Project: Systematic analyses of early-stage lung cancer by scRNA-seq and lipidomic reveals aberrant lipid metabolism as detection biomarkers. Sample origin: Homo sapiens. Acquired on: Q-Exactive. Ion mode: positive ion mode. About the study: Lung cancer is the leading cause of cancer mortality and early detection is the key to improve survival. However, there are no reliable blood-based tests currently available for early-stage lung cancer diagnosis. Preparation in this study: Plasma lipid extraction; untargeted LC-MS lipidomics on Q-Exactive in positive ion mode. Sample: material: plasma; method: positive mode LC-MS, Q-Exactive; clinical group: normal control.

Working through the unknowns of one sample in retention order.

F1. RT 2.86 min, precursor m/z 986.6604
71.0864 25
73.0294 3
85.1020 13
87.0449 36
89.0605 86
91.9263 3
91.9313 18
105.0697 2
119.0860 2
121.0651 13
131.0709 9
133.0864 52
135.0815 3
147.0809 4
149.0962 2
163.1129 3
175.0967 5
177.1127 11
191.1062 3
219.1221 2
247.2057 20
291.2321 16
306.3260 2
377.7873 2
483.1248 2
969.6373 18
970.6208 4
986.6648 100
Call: [M+NH4]+ of C49H92O18; a weak lead is CCCCCCCCCc1ccc(OCCOCCOCCOCCOCCOCCOCCOCCOCCOCCOCCOCCOCCOCCOCCOCCOCCO)cc1 or something close to it. Likely class: Phenol ethers. (p = 0.52).
Ranked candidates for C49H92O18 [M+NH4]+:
- CCCCCCCCCc1ccc(OCCOCCOCCOCCOCCOCCOCCOCCOCCOCCOCCOCCOCCOCCOCCOCCOCCO)cc1, p=0.37
- CCCCCCC(C)(C)c1ccc(OCCOCCOCCOCCOCCOCCOCCOCCOCCOCCOCCOCCOCCOCCOCCOCCOCCO)cc1, p=0.08
- CCCCCC(C)(CC)c1ccc(OCCOCCOCCOCCOCCOCCOCCOCCOCCOCCOCCOCCOCCOCCOCCOCCOCCO)cc1, p=0.07
- other, p=0.48
Fragment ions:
- 71.0864 = C5H11+
- 85.1020 = C6H13+
- 87.0449 = C4H7O2+
- 89.0605 = C4H9O2+
- 121.0651 = C8H9O+
- 131.0709 = C6H11O3+
- 133.0864 = C6H13O3+
- 147.0809 = C10H11O+
- 175.0967 = C8H15O4+
- 177.1127 = C8H17O4+
- 247.2057 = C17H27O+
- 291.2321 = C19H31O2+
- 969.6373 = C49H93O18+
- 986.6648 = C49H96NO18+ precursor

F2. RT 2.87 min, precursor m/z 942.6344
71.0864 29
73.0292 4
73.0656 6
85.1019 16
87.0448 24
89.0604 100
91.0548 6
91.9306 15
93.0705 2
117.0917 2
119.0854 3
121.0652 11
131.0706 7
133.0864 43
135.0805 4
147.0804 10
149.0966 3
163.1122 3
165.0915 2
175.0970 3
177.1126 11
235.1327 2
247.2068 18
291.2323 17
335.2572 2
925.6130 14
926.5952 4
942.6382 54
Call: [M+NH4]+ of C47H88O17; a weak lead is CCCCCCCCCc1ccc(OCCOCCOCCOCCOCCOCCOCCOCCOCCOCCOCCOCCOCCOCCOCCOCCO)cc1 or something close to it. Likely class: Phenol ethers. (p = 0.52).
Ranked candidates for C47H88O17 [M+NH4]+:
- CCCCCCCCCc1ccc(OCCOCCOCCOCCOCCOCCOCCOCCOCCOCCOCCOCCOCCOCCOCCOCCO)cc1, p=0.37
- CCCCCCC(C)(C)c1ccc(OCCOCCOCCOCCOCCOCCOCCOCCOCCOCCOCCOCCOCCOCCOCCOCCO)cc1, p=0.07
- CCCCCC(C)(CC)c1ccc(OCCOCCOCCOCCOCCOCCOCCOCCOCCOCCOCCOCCOCCOCCOCCOCCO)cc1, p=0.06
- CCCC(C)(CC(C)C)c1ccc(OCCOCCOCCOCCOCCOCCOCCOCCOCCOCCOCCOCCOCCOCCOCCOCCO)cc1, p=0.06
- other, p=0.44
Fragment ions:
- 71.0864 = C5H11+
- 73.0656 = C4H9O+
- 85.1019 = C6H13+
- 87.0448 = C4H7O2+
- 89.0604 = C4H9O2+
- 91.0548 = C7H7+
- 121.0652 = C8H9O+
- 131.0706 = C6H11O3+
- 133.0864 = C6H13O3+
- 147.0804 = C10H11O+
- 177.1126 = C8H17O4+
- 247.2068 = C17H27O+
- 291.2323 = C19H31O2+
- 925.6130 = C47H89O17+
- 942.6382 = C47H92NO17+ precursor

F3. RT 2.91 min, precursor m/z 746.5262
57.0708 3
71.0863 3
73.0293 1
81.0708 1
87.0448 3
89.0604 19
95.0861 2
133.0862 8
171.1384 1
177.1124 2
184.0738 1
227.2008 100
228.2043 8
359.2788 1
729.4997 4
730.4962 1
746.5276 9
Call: [M+NH4]+ of C36H72O14; probably CCCCCCCCCCCC(=O)OCCOCCOCCOCCOCCOCCOCCOCCOCCOCCOCCOCCO or a near isomer. Likely class: Fatty Acyls. (p = 0.71).
Ranked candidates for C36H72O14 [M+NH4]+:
- CCCCCCCCCCCC(=O)OCCOCCOCCOCCOCCOCCOCCOCCOCCOCCOCCOCCO, p=0.71
- other, p=0.29
Fragment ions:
- 89.0604 = C4H9O2+
- 133.0862 = C6H13O3+
- 227.2008 = C14H27O2+
- 746.5276 = C36H76NO14+ precursor

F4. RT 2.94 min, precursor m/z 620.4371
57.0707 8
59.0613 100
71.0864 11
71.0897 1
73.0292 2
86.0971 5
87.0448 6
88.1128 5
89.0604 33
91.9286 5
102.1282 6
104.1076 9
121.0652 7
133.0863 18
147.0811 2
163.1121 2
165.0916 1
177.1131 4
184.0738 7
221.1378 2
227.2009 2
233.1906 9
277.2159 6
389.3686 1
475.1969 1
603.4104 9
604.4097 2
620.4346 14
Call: Composition C32H62NO10+; not identified further. Much of the strong signal is not assigned to this ion.

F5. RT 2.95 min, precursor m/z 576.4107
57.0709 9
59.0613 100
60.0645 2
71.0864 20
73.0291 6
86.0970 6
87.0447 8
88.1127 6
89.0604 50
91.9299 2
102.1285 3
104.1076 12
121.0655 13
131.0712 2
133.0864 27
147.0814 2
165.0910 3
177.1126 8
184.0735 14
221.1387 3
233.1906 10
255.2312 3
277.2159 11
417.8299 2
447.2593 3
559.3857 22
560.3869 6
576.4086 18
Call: Composition C30H58NO9+; not identified further. (p = 1.00).
Fragment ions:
- 57.0709 = C4H9+
- 71.0864 = C5H11+
- 73.0291 = C3H5O2+
- 87.0447 = C4H7O2+
- 89.0604 = C4H9O2+
- 121.0655 = C8H9O+
- 133.0864 = C6H13O3+
- 177.1126 = C8H17O4+
- 184.0735 = C9H12O4+•
- 233.1906 = C16H25O+
- 277.2159 = C18H29O2+
- 559.3857 = C30H55O9+
- 576.4086 = C30H58NO9+ precursor

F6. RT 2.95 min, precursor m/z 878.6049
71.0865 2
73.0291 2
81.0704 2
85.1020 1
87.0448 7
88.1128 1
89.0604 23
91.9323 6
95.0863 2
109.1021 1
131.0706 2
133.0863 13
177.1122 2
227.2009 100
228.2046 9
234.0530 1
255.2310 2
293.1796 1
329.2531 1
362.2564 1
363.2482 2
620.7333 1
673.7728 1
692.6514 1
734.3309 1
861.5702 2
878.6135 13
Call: [M+NH4]+ of C42H84O17; probably CCCCCCCCCCCC(=O)OCCOCCOCCOCCOCCOCCOCCOCCOCCOCCOCCOCCOCCOCCOCCO or a near isomer. Likely class: Fatty Acyls. (p = 0.74).
Ranked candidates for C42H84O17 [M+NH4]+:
- CCCCCCCCCCCC(=O)OCCOCCOCCOCCOCCOCCOCCOCCOCCOCCOCCOCCOCCOCCOCCO, p=0.74
- other, p=0.26
Fragment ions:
- 87.0448 = C4H7O2+
- 89.0604 = C4H9O2+
- 133.0863 = C6H13O3+
- 227.2009 = C14H27O2+
- 878.6135 = C42H88NO17+ precursor

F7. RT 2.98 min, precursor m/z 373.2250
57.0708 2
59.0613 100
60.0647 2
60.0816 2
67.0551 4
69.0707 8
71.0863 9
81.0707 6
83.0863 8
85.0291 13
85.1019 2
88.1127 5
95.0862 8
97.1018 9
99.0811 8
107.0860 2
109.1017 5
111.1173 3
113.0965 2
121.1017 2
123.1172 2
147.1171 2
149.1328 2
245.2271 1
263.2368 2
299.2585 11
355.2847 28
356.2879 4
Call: Ion formula probably C18H34N2O4P+. Another ion of the same compound would help confirm this. (p = 0.71).
Fragment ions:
- 59.0613 = C2H7N2+
- 69.0707 = C5H9+
- 71.0863 = C5H11+
- 81.0707 = C6H9+
- 83.0863 = C6H11+
- 88.1127 = C5H14N+
- 95.0862 = C7H11+
- 97.1018 = C7H13+
- 99.0811 = C6H11O+
- 109.1017 = C8H13+

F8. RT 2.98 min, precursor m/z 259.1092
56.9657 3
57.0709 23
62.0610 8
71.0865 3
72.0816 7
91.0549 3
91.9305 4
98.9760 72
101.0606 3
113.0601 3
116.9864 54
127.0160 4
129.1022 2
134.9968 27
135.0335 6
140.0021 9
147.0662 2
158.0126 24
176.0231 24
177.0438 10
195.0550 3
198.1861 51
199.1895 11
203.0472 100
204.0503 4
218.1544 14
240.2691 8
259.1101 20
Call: Tentatively (4-tert-butylphenyl) dimethyl phosphate, COP(=O)(OC)Oc1ccc(C(C)(C)C)cc1 (C12H19O4P, [M+H]+).

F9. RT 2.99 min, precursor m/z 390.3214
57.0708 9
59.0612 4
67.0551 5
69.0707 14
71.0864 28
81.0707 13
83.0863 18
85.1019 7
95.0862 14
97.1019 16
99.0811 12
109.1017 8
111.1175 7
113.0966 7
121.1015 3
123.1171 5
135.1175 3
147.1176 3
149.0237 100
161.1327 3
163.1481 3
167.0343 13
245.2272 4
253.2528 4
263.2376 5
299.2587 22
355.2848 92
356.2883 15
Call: Ion C21H44NO5+, likely [M+NH4]+ of C21H40O5; structure open. (p = 0.99).
Fragment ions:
- 57.0708 = C4H9+
- 67.0551 = C5H7+
- 69.0707 = C5H9+
- 71.0864 = C5H11+
- 81.0707 = C6H9+
- 83.0863 = C6H11+
- 85.1019 = C6H13+
- 95.0862 = C7H11+
- 97.1019 = C7H13+
- 99.0811 = C6H11O+
- 109.1017 = C8H13+
- 111.1175 = C8H15+
- 113.0966 = C7H13O+
- 123.1171 = C9H15+
- 245.2272 = C18H29+
- 263.2376 = C18H31O+
- 299.2587 = C18H35O3+
- 355.2848 = C21H39O4+

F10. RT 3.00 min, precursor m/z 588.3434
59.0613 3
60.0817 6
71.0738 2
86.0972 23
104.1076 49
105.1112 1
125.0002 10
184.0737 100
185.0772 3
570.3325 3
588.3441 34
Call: Low-mass fragments fit 104.1076 C5H14NO+, 86.0972 C5H12N+, 60.0817 C3H10N+.

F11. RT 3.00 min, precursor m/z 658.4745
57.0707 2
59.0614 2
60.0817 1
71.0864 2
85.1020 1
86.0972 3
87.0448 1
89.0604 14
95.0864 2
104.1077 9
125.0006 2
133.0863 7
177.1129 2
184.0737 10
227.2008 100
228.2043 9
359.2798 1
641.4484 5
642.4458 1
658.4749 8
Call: [M+NH4]+ of C32H64O12; a weak lead is CCCCCCCCCCCC(=O)OCCOCCOCCOCCOCCOCCOCCOCCOCCOCCO or something close to it. Likely class: Fatty Acyls. (p = 0.60).
Ranked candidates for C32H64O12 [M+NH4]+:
- CCCCCCCCCCCC(=O)OCCOCCOCCOCCOCCOCCOCCOCCOCCOCCO, p=0.60
- other, p=0.40
Fragment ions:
- 89.0604 = C4H9O2+
- 133.0863 = C6H13O3+
- 184.0737 = C9H12O4+•
- 227.2008 = C14H27O2+
- 641.4484 = C32H65O12+
- 658.4749 = C32H68NO12+ precursor

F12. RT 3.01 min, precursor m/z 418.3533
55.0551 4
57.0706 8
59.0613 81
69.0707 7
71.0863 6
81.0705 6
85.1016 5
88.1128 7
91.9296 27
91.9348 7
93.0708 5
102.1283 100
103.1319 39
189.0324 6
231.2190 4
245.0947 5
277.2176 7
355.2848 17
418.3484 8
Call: Low-mass fragments fit 102.1283 C6H16N+, 88.1128 C5H14N+, 85.1016 C6H13+, 81.0705 C6H9+, 71.0863 C5H11+, 69.0707 C5H9+, 59.0613 C2H7N2+, 57.0706 C4H9+.

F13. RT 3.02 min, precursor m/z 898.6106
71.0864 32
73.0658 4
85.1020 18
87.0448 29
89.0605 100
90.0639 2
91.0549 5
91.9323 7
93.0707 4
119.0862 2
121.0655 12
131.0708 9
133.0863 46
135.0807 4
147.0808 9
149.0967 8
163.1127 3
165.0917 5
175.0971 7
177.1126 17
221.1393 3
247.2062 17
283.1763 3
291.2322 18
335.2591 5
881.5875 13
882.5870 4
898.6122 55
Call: [M+NH4]+ of C45H84O16; a weak lead is CCCCCCCCCc1ccc(OCCOCCOCCOCCOCCOCCOCCOCCOCCOCCOCCOCCOCCOCCOCCO)cc1 or something close to it. (p = 0.52).
Ranked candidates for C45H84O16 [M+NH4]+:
- CCCCCCCCCc1ccc(OCCOCCOCCOCCOCCOCCOCCOCCOCCOCCOCCOCCOCCOCCOCCO)cc1, p=0.39
- CCC(C)CCC(CC)c1ccc(OCCOCCOCCOCCOCCOCCOCCOCCOCCOCCOCCOCCOCCOCCOCCO)cc1, p=0.04
- other, p=0.57
Fragment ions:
- 71.0864 = C5H11+
- 73.0658 = C4H9O+
- 85.1020 = C6H13+
- 87.0448 = C4H7O2+
- 89.0605 = C4H9O2+
- 91.0549 = C7H7+
- 93.0707 = C7H9+
- 121.0655 = C8H9O+
- 131.0708 = C6H11O3+
- 133.0863 = C6H13O3+
- 147.0808 = C10H11O+
- 149.0967 = C10H13O+
- 165.0917 = C10H13O2+
- 175.0971 = C8H15O4+
- 177.1126 = C8H17O4+
- 247.2062 = C17H27O+
- 291.2322 = C19H31O2+
- 335.2591 = C21H35O3+
- 881.5875 = C45H85O16+
- 898.6122 = C45H88NO16+ precursor

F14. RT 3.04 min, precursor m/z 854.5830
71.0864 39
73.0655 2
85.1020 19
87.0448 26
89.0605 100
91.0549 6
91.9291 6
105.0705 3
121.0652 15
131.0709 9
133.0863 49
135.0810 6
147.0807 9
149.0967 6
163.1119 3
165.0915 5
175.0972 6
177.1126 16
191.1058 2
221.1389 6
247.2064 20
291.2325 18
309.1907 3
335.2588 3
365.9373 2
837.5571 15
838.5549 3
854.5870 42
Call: [M+NH4]+ of C43H80O15; a weak lead is CCCCCCCCCc1ccc(OCCOCCOCCOCCOCCOCCOCCOCCOCCOCCOCCOCCOCCOCCO)cc1 or something close to it. (p = 0.52).
Ranked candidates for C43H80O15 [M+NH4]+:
- CCCCCCCCCc1ccc(OCCOCCOCCOCCOCCOCCOCCOCCOCCOCCOCCOCCOCCOCCO)cc1, p=0.33
- CCC(C)CCC(CC)c1ccc(OCCOCCOCCOCCOCCOCCOCCOCCOCCOCCOCCOCCOCCOCCO)cc1, p=0.06
- CCCCCCC(C)(C)c1ccc(OCCOCCOCCOCCOCCOCCOCCOCCOCCOCCOCCOCCOCCOCCO)cc1, p=0.04
- other, p=0.57
Fragment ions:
- 71.0864 = C5H11+
- 85.1020 = C6H13+
- 87.0448 = C4H7O2+
- 89.0605 = C4H9O2+
- 91.0549 = C7H7+
- 121.0652 = C8H9O+
- 131.0709 = C6H11O3+
- 133.0863 = C6H13O3+
- 135.0810 = C9H11O+
- 147.0807 = C10H11O+
- 149.0967 = C10H13O+
- 165.0915 = C10H13O2+
- 175.0972 = C8H15O4+
- 177.1126 = C8H17O4+
- 221.1389 = C10H21O5+
- 247.2064 = C17H27O+
- 291.2325 = C19H31O2+
- 837.5571 = C43H81O15+
- 854.5870 = C43H84NO15+ precursor

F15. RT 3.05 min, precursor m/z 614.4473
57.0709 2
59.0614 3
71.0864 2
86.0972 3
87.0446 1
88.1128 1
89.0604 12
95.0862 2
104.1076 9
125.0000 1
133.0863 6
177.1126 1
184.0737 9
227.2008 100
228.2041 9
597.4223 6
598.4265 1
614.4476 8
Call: [M+NH4]+ of C30H60O11; a weak lead is CCCCCCCCCCCC(=O)OCCOCCOCCOCCOCCOCCOCCOCCOCCO or something close to it. Likely class: Fatty Acyls. (p = 0.70).
Ranked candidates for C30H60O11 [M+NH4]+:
- CCCCCCCCCCCC(=O)OCCOCCOCCOCCOCCOCCOCCOCCOCCO, p=0.70
- other, p=0.30
Fragment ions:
- 89.0604 = C4H9O2+
- 133.0863 = C6H13O3+
- 227.2008 = C14H27O2+
- 597.4223 = C30H61O11+
- 614.4476 = C30H64NO11+ precursor

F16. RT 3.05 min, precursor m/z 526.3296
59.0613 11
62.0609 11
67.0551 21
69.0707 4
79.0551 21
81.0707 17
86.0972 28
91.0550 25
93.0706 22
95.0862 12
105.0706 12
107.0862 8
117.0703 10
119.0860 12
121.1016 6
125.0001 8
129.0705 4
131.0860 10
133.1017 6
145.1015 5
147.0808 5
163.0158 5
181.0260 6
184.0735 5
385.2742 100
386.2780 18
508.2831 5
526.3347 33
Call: Tentatively the lipid LPC 20:4 (C28H50NO7P, [M+H-H2O]+). Another ion of the same compound would help confirm this. (p = 0.52).
Fragment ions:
- 62.0609 = C2H8NO+
- 67.0551 = C5H7+
- 69.0707 = C5H9+
- 79.0551 = C6H7+
- 81.0707 = C6H9+
- 86.0972 = C5H12N+
- 91.0550 = C7H7+
- 93.0706 = C7H9+
- 95.0862 = C7H11+
- 105.0706 = C8H9+
- 107.0862 = C8H11+
- 117.0703 = C9H9+
- 119.0860 = C9H11+
- 121.1016 = C9H13+
- 125.0001 = C2H6O4P+
- 129.0705 = C10H9+
- 131.0860 = C10H11+
- 133.1017 = C10H13+
- 145.1015 = C11H13+
- 147.0808 = C10H11O+
- 163.0158 = C5H8O4P+
- 181.0260 = C5H10O5P+
- 184.0735 = C5H15NO4P+
- 526.3347 = C28H49NO6P+ precursor

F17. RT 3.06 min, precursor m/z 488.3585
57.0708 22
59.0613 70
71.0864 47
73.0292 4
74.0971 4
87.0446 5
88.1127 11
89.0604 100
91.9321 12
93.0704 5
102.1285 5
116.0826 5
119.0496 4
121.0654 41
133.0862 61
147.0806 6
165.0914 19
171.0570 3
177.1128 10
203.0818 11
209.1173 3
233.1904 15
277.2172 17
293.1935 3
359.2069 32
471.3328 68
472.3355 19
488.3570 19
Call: Likely CC(C)(C)CC(C)(C)c1ccc(OCCOCCOCCOCCOCCOCCO)cc1 (C26H46O7, [M+NH4]+). Likely class: Benzene and substituted derivatives. (p = 0.77).
Ranked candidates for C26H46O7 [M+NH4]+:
- CC(C)(C)CC(C)(C)c1ccc(OCCOCCOCCOCCOCCOCCO)cc1, p=0.77
- other, p=0.23
Fragment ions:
- 57.0708 = C4H9+ (*C(C)(C)C)
- 71.0864 = C5H11+ (*CC(C)(C)C)
- 73.0292 = C3H5O2+
- 87.0446 = C4H7O2+
- 93.0704 = C7H9+
- 119.0496 = C8H7O+
- 121.0654 = C8H9O+
- 147.0806 = C10H11O+
- 165.0914 = C10H13O2+
- 233.1904 = C16H25O+ (*CCOc1ccc(C(C)(C)CC(C)(C)C)cc1)
- 359.2069 = C18H31O7+ (*c1ccc(OCCOCCOCCOCCOCCOCCO)cc1)
- 471.3328 = C26H47O7+
- 488.3570 = C26H50NO7+ precursor

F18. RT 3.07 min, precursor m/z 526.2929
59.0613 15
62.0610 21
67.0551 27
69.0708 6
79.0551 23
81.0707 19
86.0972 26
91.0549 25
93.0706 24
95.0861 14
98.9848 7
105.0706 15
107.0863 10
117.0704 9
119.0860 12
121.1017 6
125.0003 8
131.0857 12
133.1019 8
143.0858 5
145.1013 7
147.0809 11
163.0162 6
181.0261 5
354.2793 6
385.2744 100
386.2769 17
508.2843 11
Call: Composition C27H45NO7P+; not identified further. Likely class: Glycerophospholipids. (p = 0.96).
Fragment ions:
- 62.0610 = C2H8NO+
- 67.0551 = C5H7+
- 69.0708 = C5H9+
- 79.0551 = C6H7+
- 81.0707 = C6H9+
- 86.0972 = C5H12N+
- 91.0549 = C7H7+
- 93.0706 = C7H9+
- 95.0861 = C7H11+
- 98.9848 = H4O4P+
- 105.0706 = C8H9+
- 107.0863 = C8H11+
- 117.0704 = C9H9+
- 119.0860 = C9H11+
- 121.1017 = C9H13+
- 125.0003 = C2H6O4P+
- 131.0857 = C10H11+
- 133.1019 = C10H13+
- 143.0858 = C11H11+
- 145.1013 = C11H13+
- 147.0809 = C10H11O+
- 163.0162 = C5H8O4P+
- 181.0261 = C5H10O5P+
- 508.2843 = C27H43NO6P+

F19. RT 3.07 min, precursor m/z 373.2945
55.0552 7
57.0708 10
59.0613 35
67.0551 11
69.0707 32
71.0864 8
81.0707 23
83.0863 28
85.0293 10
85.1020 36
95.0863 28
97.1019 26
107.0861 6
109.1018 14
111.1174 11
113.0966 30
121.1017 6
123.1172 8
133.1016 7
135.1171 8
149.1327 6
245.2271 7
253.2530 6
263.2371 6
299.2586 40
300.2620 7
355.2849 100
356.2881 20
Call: Tentatively the lipid MG 18:1;O (C21H40O5, [M+H]+). (p = 0.76).
Fragment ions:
- 55.0552 = C4H7+
- 57.0708 = C4H9+
- 67.0551 = C5H7+
- 69.0707 = C5H9+
- 71.0864 = C5H11+
- 81.0707 = C6H9+
- 83.0863 = C6H11+
- 85.0293 = C4H5O2+
- 85.1020 = C6H13+
- 95.0863 = C7H11+
- 97.1019 = C7H13+
- 107.0861 = C8H11+
- 109.1018 = C8H13+
- 111.1174 = C8H15+
- 113.0966 = C7H13O+
- 121.1017 = C9H13+
- 123.1172 = C9H15+
- 133.1016 = C10H13+
- 135.1171 = C10H15+
- 149.1327 = C11H17+
- 245.2271 = C18H29+
- 253.2530 = C17H33O+
- 263.2371 = C18H31O+
- 299.2586 = C18H35O3+
- 355.2849 = C21H39O4+
